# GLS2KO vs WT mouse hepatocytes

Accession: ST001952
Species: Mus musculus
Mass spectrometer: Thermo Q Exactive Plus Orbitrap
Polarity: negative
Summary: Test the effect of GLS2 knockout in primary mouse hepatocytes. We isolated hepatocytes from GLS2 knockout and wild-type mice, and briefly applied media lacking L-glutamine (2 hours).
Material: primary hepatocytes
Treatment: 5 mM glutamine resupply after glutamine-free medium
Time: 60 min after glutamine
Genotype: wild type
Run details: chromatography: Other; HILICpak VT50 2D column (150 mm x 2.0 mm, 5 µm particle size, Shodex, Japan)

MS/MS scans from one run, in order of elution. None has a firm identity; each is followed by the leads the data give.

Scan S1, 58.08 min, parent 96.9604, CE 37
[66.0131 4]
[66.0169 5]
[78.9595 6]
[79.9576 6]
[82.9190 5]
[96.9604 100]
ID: Likely inorganic or metal-containing ion. (p = 0.65)

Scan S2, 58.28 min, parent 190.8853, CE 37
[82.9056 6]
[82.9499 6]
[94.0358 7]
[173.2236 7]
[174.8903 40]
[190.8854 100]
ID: Likely inorganic or metal-containing ion. (p = 0.65)

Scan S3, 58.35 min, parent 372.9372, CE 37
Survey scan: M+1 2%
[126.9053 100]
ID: Likely inorganic or metal-containing ion. (p = 0.65)

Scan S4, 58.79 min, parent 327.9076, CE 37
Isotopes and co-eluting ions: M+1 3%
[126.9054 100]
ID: Likely inorganic or metal-containing ion. (p = 0.65)

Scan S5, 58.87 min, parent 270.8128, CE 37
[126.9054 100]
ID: Likely inorganic or metal-containing ion. (p = 0.65)

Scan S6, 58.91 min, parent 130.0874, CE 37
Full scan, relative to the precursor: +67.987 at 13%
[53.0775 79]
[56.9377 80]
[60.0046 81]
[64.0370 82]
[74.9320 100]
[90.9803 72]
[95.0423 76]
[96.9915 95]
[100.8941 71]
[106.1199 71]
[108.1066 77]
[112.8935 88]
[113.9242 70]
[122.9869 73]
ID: Ion formula C6H12NO2-; adduct and structure open. Much of the strong signal is not assigned to this ion.

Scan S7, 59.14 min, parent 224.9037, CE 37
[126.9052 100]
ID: Likely inorganic or metal-containing ion. (p = 0.65)

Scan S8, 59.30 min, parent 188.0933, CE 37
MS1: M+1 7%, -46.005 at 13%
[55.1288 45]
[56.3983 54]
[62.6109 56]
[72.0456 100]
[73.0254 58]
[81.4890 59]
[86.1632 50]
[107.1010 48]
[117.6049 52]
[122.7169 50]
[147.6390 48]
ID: Ion formula C8H14NO4-; adduct and structure open. Much of the strong signal is not assigned to this ion.
